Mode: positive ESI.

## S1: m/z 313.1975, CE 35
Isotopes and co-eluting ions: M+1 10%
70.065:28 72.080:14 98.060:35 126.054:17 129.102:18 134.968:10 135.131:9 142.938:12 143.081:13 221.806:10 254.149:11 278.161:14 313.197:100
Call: Likely formula C13H24N6O3 ([M+H]+, ion C13H25N6O3+). Likely class: Carboxylic acids and derivatives. Confidence 0.72. Retention time: 8.3 min.
Peaks: 70.065: C4H8N+ | 72.080: C4H10N+ | 98.060: C5H8NO+ | 126.054: C6H8NO2+ (loss of C7H17N5O) | 129.102: C6H13N2O+ (loss of C7H12N4O2) | 143.081: C6H11N2O2+ (loss of C7H14N4O) | 254.149: C12H20N3O3+ (loss of CH5N3) | 313.197: C13H25N6O3+ precursor

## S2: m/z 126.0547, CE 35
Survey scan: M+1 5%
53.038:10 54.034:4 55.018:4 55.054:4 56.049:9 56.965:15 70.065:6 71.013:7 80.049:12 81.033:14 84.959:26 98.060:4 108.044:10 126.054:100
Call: Likely formula C6H7NO2 ([M+H]+, ion C6H8NO2+). Confidence 0.80. Retention time: 8.3 min.
Possible structures for C6H7NO2 [M+H]+ (probability): 7-methyl-4H-1,4-oxazepin-5-one, CC1=CC(=O)NC=CO1, p=0.09 | 2-methyl-4H-1,4-oxazepin-5-one, CC1=CNC(=O)C=CO1, p=0.06 | Cc1occc(=O)c1N (in silico), p=0.04 | 2-methyl-1,4-oxazepin-6-ol, CC1=CN=CC(O)=CO1, p=0.03 | Cc1c(N)occc1=O (in silico), p=0.03 | none of these, p=0.75
Peaks: 53.038: C4H5+ (loss of C2H3NO2) | 54.034: C3H4N+ (loss of C3H4O2) | 55.018: C3H3O+ (loss of C3H5NO) | 55.054: C4H7+ (loss of C2HNO2) | 56.049: C3H6N+ (loss of C3H2O2) | 70.065: C4H8N+ (loss of C2O2) | 71.013: C3H3O2+ (loss of C3H5N) | 80.049: C5H6N+ (loss of CH2O2) | 81.033: C5H5O+ (loss of CH3NO) | 98.060: C5H8NO+ (loss of CO) | 108.044: C6H6NO+ (loss of H2O) | 126.054: C6H8NO2+ precursor

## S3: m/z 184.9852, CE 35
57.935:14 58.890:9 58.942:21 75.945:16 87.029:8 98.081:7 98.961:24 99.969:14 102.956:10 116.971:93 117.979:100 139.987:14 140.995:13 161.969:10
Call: Reads as inorganic or metal-containing ion. Confidence 0.80. Retention time: 8.4 min.

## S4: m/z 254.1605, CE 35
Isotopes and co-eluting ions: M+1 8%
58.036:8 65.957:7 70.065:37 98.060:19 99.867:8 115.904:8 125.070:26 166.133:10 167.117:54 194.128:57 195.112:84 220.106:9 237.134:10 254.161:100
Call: [M+H]+ of C11H19N5O2; a weak lead is Verpacamide A, NC(N)=NCCCC1NC(=O)C2CCCN2C1=O or something close to it. Likely class: Carboxylic acids and derivatives. Confidence 0.57. Retention time: 8.4 min.
Possible structures for C11H19N5O2 [M+H]+ (probability): Verpacamide A, NC(N)=NCCCC1NC(=O)C2CCCN2C1=O, p=0.57 | none of these, p=0.43
Peaks: 70.065: C4H8N+ (loss of C7H12N4O2) | 98.060: C5H8NO+ (loss of C6H12N4O) | 125.070: C6H9N2O+ (loss of C5H11N3O) | 166.133: C9H16N3+ (loss of C2H4N2O2) | 167.117: C9H15N2O+ (loss of C2H5N3O) | 194.128: C10H16N3O+ (loss of CH4N2O) | 195.112: C10H15N2O2+ (loss of CH5N3) | 237.134: C11H17N4O2+ (loss of NH3) | 254.161: C11H20N5O2+ precursor

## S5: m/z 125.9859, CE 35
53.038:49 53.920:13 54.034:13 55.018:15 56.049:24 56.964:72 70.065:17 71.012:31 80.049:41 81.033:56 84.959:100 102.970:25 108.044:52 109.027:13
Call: No annotation. The spectrum may be mixed. Retention time: 8.4 min.

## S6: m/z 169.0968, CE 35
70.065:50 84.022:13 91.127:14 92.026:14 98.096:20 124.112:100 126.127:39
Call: Likely formula C8H12N2O2 ([M+H]+, ion C8H13N2O2+). Much of the strong signal is not assigned to this ion. The spectrum may be mixed. Retention time: 8.4 min.

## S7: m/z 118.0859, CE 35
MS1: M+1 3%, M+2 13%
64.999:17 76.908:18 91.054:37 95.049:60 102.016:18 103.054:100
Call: Composition C5H12NO2+; not identified further. Much of the strong signal is not assigned to this ion. Retention time: 8.4 min.

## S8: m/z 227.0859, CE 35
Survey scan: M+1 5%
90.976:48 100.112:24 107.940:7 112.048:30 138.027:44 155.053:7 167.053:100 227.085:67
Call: Reads as siloxane background ion. Confidence 0.95. Retention time: 8.4 min.

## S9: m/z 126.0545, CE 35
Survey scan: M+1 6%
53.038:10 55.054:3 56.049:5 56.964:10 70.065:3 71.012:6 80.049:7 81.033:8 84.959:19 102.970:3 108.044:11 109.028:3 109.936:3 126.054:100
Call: Likely formula C6H7NO2 ([M+H]+, ion C6H8NO2+). Confidence 0.79. Retention time: 8.4 min.
Possible structures for C6H7NO2 [M+H]+ (probability): 7-methyl-4H-1,4-oxazepin-5-one, CC1=CC(=O)NC=CO1, p=0.09 | 2-methyl-4H-1,4-oxazepin-5-one, CC1=CNC(=O)C=CO1, p=0.06 | Cc1occc(=O)c1N (in silico), p=0.04 | 2-methyl-1,4-oxazepin-6-ol, CC1=CN=CC(O)=CO1, p=0.03 | Cc1c(N)occc1=O (in silico), p=0.03 | none of these, p=0.75
Peaks: 53.038: C4H5+ (loss of C2H3NO2) | 55.054: C4H7+ (loss of C2HNO2) | 56.049: C3H6N+ (loss of C3H2O2) | 70.065: C4H8N+ (loss of C2O2) | 71.012: C3H3O2+ (loss of C3H5N) | 80.049: C5H6N+ (loss of CH2O2) | 81.033: C5H5O+ (loss of CH3NO) | 108.044: C6H6NO+ (loss of H2O) | 109.028: C6H5O2+ (loss of NH3) | 126.054: C6H8NO2+ precursor

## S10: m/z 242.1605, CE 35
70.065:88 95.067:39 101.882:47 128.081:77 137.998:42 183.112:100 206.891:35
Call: Likely formula C10H19N5O2 ([M+H]+, ion C10H20N5O2+). A better scan would help confirm this. Confidence 0.91. The spectrum may be mixed. Retention time: 8.4 min.
Possible structures for C10H19N5O2 [M+H]+ (probability): NC(=O)C1CCCN1C(=O)CCCN=C(N)N (in silico), p=0.14 | NC(N)=NCCCC(=O)NC(=O)C1CCCN1 (in silico), p=0.04 | none of these, p=0.82
Peaks: 70.065: C4H8N+ (loss of C6H12N4O2) | 128.081: C5H10N3O+ (loss of C5H10N2O) | 183.112: C9H15N2O2+ (loss of CH5N3)

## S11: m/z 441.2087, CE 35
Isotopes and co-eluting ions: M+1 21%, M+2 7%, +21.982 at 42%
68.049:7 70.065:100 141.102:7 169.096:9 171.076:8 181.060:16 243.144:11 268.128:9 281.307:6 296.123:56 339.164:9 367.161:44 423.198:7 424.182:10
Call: Tentative formulas, best first: C16H34N4O8P+ 0.19. Retention time: 8.4 min.

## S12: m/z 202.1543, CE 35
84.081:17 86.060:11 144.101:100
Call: Likely formula C9H19N3O2 ([M+H]+, ion C9H20N3O2+). Confidence 0.72. The spectrum may be mixed. Retention time: 8.4 min.
Peaks: 84.081: C5H10N+ (loss of C4H10N2O2) | 86.060: C4H8NO+ (loss of C5H12N2O) | 144.101: C7H14NO2+ (loss of C2H6N2)

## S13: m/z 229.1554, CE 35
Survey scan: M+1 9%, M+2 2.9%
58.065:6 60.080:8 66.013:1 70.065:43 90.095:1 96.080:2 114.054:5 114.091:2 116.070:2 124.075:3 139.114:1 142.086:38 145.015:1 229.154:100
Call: Unknown. Retention time: 8.4 min.

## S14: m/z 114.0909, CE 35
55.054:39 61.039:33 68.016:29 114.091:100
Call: Composition C6H12NO+; not identified further. The spectrum may be mixed. Retention time: 8.5 min.

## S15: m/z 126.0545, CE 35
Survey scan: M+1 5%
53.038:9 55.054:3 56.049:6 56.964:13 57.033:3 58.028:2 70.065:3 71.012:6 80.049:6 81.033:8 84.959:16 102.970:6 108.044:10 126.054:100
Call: Likely formula C6H7NO2 ([M+H]+, ion C6H8NO2+). Confidence 0.79. Retention time: 8.5 min.
Possible structures for C6H7NO2 [M+H]+ (probability): 7-methyl-4H-1,4-oxazepin-5-one, CC1=CC(=O)NC=CO1, p=0.09 | 2-methyl-4H-1,4-oxazepin-5-one, CC1=CNC(=O)C=CO1, p=0.06 | Cc1occc(=O)c1N (in silico), p=0.04 | 2-methyl-1,4-oxazepin-6-ol, CC1=CN=CC(O)=CO1, p=0.03 | Cc1c(N)occc1=O (in silico), p=0.03 | none of these, p=0.75
Peaks: 53.038: C4H5+ (loss of C2H3NO2) | 55.054: C4H7+ (loss of C2HNO2) | 56.049: C3H6N+ (loss of C3H2O2) | 57.033: C3H5O+ (loss of C3H3NO) | 58.028: C2H4NO+ (loss of C4H4O) | 70.065: C4H8N+ (loss of C2O2) | 71.012: C3H3O2+ (loss of C3H5N) | 80.049: C5H6N+ (loss of CH2O2) | 81.033: C5H5O+ (loss of CH3NO) | 108.044: C6H6NO+ (loss of H2O) | 126.054: C6H8NO2+ precursor

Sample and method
Sample origin: Homo sapiens
MS platform: Obitrap ID-X Tribrid
Time: 2-10 days (fresh, pre-placement)
Material: tibial bone
Decomposition stage: Fresh
Method: HILIC, positive ESI, metabolomics
Clinical group: deceased body donor
Dataset: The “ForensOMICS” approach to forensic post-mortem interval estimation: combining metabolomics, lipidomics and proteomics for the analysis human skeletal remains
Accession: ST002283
